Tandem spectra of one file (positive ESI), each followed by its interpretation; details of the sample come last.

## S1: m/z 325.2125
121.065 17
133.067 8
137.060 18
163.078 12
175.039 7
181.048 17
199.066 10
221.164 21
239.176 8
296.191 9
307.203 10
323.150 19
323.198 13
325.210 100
Neutral losses: H2O to 307.203. By mass alone: 121.065 C8H9O+. No confident formula. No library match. Elutes at 172 s.

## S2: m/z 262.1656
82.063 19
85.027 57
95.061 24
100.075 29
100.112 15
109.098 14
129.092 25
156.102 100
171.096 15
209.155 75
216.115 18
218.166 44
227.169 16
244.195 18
C12H24NO5+; most likely C12H23NO5 as [M+H]+. No structure assigned. Elutes at 172 s.

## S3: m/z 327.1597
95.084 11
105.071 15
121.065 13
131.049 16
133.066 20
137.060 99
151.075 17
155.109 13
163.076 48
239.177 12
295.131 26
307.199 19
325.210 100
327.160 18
The ion is C20H23O4+. Confidence 1.00. Elutes at 173 s.
Assigned peaks: 121.065 = C8H9O+; 131.049 = C9H7O+; 133.066 = C9H9O+; 137.060 = C8H9O2+; 151.075 = C9H11O2+; 163.076 = C10H11O2+; 327.160 = C20H23O4+ precursor
Ranked candidates for C20H26O6 [M+H-2H2O]+: 0.26 Secoisolariciresinol, COc1cc(CC(CO)C(CO)Cc2ccc(O)c(OC)c2)ccc1O; 0.74 something else

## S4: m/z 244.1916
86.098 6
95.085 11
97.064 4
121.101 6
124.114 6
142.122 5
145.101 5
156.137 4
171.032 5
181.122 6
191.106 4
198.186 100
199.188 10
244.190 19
C13H26NO3+; most likely C13H25NO3 as [M+H]+. No structure assigned. Likely class: Carboxylic acids and derivatives. A better scan would help confirm this. Confidence 0.76. Elutes at 180 s.
Assigned peaks: 95.085 = C7H11+; 121.101 = C9H13+; 142.122 = C8H16NO+; 145.101 = C11H13+ (loss of C2H13NO3); 181.122 = C11H17O2+ (loss of C2H9NO); 198.186 = C12H24NO+ (loss of CH2O2); 244.190 = C13H26NO3+ precursor

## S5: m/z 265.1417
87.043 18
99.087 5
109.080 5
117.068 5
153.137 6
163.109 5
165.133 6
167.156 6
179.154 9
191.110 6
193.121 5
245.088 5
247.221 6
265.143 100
The ion is C13H22NaO4+. This ion alone may not settle the call. Elutes at 184 s.

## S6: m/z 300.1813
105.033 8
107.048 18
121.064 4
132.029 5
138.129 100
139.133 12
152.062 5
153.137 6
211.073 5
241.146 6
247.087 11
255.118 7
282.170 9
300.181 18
Tentative composition C15H26NO5+. Confidence 0.61. Elutes at 189 s.
Assigned peaks: 105.033 = C7H5O+; 121.064 = C8H9O+; 132.029 = C4H6NO4+; 138.129 = C9H16N+; 282.170 = C15H24NO4+ (loss of H2O); 300.181 = C15H26NO5+ precursor

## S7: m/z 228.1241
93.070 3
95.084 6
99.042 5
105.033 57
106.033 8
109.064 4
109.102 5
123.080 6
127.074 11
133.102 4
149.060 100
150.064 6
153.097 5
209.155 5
[M+NH4]+ of C11H14O4; best candidate, uncertain: 2-(2-Hydroxyethoxy)ethyl benzoate, O=C(OCCOCCO)c1ccccc1. Likely class: Benzene and substituted derivatives. A better scan would help confirm this. Confidence 0.54. Elutes at 189 s.
Assigned peaks: 105.033 = C7H5O+; 109.102 = C8H13+; 123.080 = C8H11O+; 133.102 = C10H13+ (loss of CH5NO4); 149.060 = C9H9O2+ (loss of C2H9NO2)
Ranked candidates for C11H14O4 [M+NH4]+: 0.54 2-(2-Hydroxyethoxy)ethyl benzoate, O=C(OCCOCCO)c1ccccc1; 0.46 something else

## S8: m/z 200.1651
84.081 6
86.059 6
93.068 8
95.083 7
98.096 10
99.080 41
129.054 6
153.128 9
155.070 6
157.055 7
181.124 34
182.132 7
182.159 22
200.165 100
C11H22NO2+; most likely C11H21NO2 as [M+H]+. No structure assigned. Elutes at 194 s.

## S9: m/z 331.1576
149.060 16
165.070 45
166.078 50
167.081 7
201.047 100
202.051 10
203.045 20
Likely 2-[4-[(4-chlorophenyl)-phenylmethyl]piperazin-1-yl]ethanol, OCCN1CCN(C(c2ccccc2)c2ccc(Cl)cc2)CC1 (C19H23ClN2O, [M+H]+). Likely class: Benzene and substituted derivatives. Confidence 0.73. Elutes at 199 s.
Assigned peaks: 165.070 = C13H9+; 166.078 = C13H10+•; 201.047 = C13H10Cl+ (piece *C(c1ccccc1)c1ccc(Cl)cc1)
Ranked candidates for C19H23ClN2O [M+H]+: 0.73 2-[4-[(4-chlorophenyl)-phenylmethyl]piperazin-1-yl]ethanol, OCCN1CCN(C(c2ccccc2)c2ccc(Cl)cc2)CC1; 0.27 something else

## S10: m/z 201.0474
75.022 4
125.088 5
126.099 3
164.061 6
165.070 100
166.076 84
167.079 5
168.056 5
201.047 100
Tentative composition C13H10Cl+. The call may need more than this one scan. Confidence 0.84. Elutes at 200 s.
Assigned peaks: 165.070 = C13H9+ (loss of HCl); 201.047 = C13H10Cl+ precursor
Ranked candidates for C13H11ClO [M+H-H2O]+: 0.29 4-Chlorobenzhydrol, OC(c1ccccc1)c1ccc(Cl)cc1; 0.16 (2-chlorophenyl)(phenyl)methanol, OC(c1ccccc1)c1ccccc1Cl; 0.55 something else

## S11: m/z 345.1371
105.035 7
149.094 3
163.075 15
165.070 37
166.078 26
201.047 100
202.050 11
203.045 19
Likely De(carboxymethoxy) cetirizine acetic acid, O=C(O)CN1CCN(C(c2ccccc2)c2ccc(Cl)cc2)CC1 (C19H21ClN2O2, [M+H]+). Confidence 0.76. Elutes at 204 s.
Assigned peaks: 105.035 = C7H5O+; 163.075 = C10H11O2+; 165.070 = C13H9+; 166.078 = C13H10+•; 201.047 = C13H10Cl+ (piece *C(c1ccccc1)c1ccc(Cl)cc1)
Ranked candidates for C19H21ClN2O2 [M+H]+: 0.76 De(carboxymethoxy) cetirizine acetic acid, O=C(O)CN1CCN(C(c2ccccc2)c2ccc(Cl)cc2)CC1; 0.24 something else

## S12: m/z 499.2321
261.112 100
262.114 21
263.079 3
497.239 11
Tentative composition C26H36NaO8+. Confidence 0.86. Elutes at 209 s.
Assigned peaks: 261.112 = C15H17O4+

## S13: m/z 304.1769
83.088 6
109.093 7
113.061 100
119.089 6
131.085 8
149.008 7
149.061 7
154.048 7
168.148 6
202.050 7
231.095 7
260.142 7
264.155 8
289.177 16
Tentative composition C14H26NO6+. A better scan would help confirm this. Confidence 0.84. Elutes at 239 s.
Assigned peaks: 113.061 = C6H9O2+; 131.085 = C10H11+; 149.008 = C4H5O6+

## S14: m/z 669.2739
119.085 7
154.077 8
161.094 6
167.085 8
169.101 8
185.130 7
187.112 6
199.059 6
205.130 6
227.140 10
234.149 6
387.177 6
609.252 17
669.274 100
Neutral losses: C2H4O2 to 609.252. By mass alone: 169.101 C13H13+. No confident formula. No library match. Elutes at 241 s.

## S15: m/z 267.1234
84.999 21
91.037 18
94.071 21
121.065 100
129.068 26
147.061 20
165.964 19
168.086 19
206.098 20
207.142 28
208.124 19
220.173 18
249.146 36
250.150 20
Tentative composition C14H19O5+. Some main peaks are unassigned, so the spectrum may be mixed. Elutes at 242 s.

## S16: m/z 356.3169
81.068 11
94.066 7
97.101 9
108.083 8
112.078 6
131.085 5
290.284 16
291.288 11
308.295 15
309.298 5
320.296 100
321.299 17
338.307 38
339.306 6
The ion is C21H42NO3+. A better scan would help confirm this. Confidence 0.96. Elutes at 294 s.
Assigned peaks: 97.101 = C7H13+; 290.284 = C20H36N+ (loss of CH6O3); 308.295 = C20H38NO+ (loss of CH4O2); 320.296 = C21H38NO+ (loss of 2 H2O); 338.307 = C21H40NO2+ (loss of H2O)

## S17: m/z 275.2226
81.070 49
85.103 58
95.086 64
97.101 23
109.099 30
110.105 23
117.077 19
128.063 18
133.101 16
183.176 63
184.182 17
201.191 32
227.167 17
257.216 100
The ion is C15H31O4+. Elutes at 302 s.

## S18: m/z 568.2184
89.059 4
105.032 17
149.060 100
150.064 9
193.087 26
C30H34NO10+; most likely C30H30O10 as [M+NH4]+. No structure assigned. Likely class: Benzene and substituted derivatives. A better scan would help confirm this. Confidence 0.91. Elutes at 323 s.
Assigned peaks: 149.060 = C9H9O2+; 193.087 = C11H13O3+
Ranked candidates for C30H30O10 [M+NH4]+: 0.14 O=C(OCCOCCOC(=O)c1ccccc1C(=O)OCCOCCOC(=O)c1ccccc1)c1ccccc1 (in silico); 0.05 O=C(OCCOCCOC(=O)c1ccc(C(=O)OCCOCCOC(=O)c2ccccc2)cc1)c1ccccc1 (in silico); 0.81 something else

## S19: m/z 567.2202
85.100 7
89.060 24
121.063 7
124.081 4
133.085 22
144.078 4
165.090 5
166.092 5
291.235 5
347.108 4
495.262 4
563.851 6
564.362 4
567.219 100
Tentative composition C29H36NaO10+. A better scan would help confirm this. Elutes at 345 s.

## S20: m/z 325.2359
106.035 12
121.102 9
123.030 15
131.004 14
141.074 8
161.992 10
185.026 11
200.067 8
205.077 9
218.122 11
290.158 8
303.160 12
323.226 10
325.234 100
The ion is C17H34NaO4+. This ion alone may not settle the call. Elutes at 349 s.

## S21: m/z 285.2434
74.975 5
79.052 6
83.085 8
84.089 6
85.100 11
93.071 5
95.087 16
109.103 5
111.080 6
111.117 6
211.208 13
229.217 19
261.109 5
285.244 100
Tentative composition C17H33O3+. Elutes at 349 s.

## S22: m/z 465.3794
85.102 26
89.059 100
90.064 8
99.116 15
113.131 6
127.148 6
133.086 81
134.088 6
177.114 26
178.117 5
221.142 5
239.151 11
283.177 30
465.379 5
C25H53O7+; most likely C25H52O7 as [M+H]+. No structure assigned. A better scan would help confirm this. Confidence 0.92. Elutes at 366 s.
Assigned peaks: 85.102 = C6H13+; 99.116 = C7H15+; 127.148 = C9H19+; 283.177 = C12H27O7+; 465.379 = C25H53O7+ precursor
Ranked candidates for C25H52O7 [M+H]+: 0.16 CCCCCCCCCCCCCOCCOCCOCCOCCOCCOCCO; 0.08 CCCCCCCCCCCC(C)OCCOCCOCCOCCOCCOCCO (in silico); 0.76 something else

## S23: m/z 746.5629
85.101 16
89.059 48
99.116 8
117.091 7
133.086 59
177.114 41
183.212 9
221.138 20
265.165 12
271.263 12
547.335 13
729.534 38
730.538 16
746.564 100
Tentative composition C37H80NO13+. Confidence 0.53. Elutes at 366 s.
Assigned peaks: 85.101 = C6H13+; 89.059 = C4H9O2+; 99.116 = C7H15+; 117.091 = C6H13O2+; 133.086 = C6H13O3+; 183.212 = C13H27+; 221.138 = C10H21O5+; 265.165 = C12H25O6+; 271.263 = C17H35O2+; 547.335 = C24H51O13+; 729.534 = C37H77O13+ (loss of NH3); 746.564 = C37H80NO13+ precursor
Ranked candidates for C37H76O13 [M+NH4]+: 0.28 CCCCCCCCCCCCCOCCOCCOCCOCCOCCOCCOCCOCCOCCOCCOCCOCCO; 0.04 CC(C)CCCCCCCCCCOCCOCCOCCOCCOCCOCCOCCOCCOCCOCCOCCOCCO; 0.03 CCCCCCC(CCCCC)COCCOCCOCCOCCOCCOCCOCCOCCOCCOCCOCCOCCO; 0.65 something else

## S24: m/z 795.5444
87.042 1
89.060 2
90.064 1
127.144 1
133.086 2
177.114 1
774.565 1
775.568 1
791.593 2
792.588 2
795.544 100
Tentative composition C39H80NaO14+. This ion alone may not settle the call. Elutes at 366 s.

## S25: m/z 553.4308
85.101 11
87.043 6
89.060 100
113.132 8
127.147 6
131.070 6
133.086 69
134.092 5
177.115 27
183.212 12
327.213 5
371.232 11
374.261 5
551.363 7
Tentative composition C29H61O9+. A better scan would help confirm this. Confidence 0.77. Elutes at 377 s.
Assigned peaks: 85.101 = C6H13+; 89.060 = C4H9O2+; 113.132 = C8H17+; 131.070 = C6H11O3+; 133.086 = C6H13O3+; 183.212 = C13H27+

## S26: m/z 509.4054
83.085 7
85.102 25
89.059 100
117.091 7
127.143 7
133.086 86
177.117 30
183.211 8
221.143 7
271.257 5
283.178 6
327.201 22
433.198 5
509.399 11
C27H57O8+; most likely C27H56O8 as [M+H]+. No structure assigned. A better scan would help confirm this. Confidence 0.84. Elutes at 379 s.
Assigned peaks: 83.085 = C6H11+; 85.102 = C6H13+; 117.091 = C6H13O2+; 183.211 = C13H27+; 327.201 = C14H31O8+
Ranked candidates for C27H56O8 [M+H]+: 0.22 CCCCCCCCCCCCCOCCOCCOCCOCCOCCOCCOCCO; 0.09 CC(C)CCCCCCCCCCOCCOCCOCCOCCOCCOCCOCCO; 0.69 something else

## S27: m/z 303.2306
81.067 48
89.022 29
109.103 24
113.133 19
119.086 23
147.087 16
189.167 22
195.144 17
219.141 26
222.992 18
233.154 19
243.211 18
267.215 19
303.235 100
By mass alone: 119.086 C9H11+, 113.133 C8H17+. No confident formula. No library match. Elutes at 383 s.

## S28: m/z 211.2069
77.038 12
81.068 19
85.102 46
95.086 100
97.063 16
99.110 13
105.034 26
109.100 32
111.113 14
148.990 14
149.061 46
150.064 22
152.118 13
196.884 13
The ion is C14H27O+. A better scan would help confirm this. Elutes at 387 s.

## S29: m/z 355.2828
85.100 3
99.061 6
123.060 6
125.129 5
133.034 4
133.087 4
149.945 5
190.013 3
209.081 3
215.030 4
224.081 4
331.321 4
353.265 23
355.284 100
Tentative composition C19H40NaO4+. This ion alone may not settle the call. Elutes at 392 s.

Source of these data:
Sample origin: Homo sapiens
Acquired on: maXis
Material: stool
Extract: ethanol extraction
Clinical group: rotavirus vaccine responder
Recent antibiotic use: Never
Study: CMI - UVA Fecal Metabolomics 10.11.2018
MassIVE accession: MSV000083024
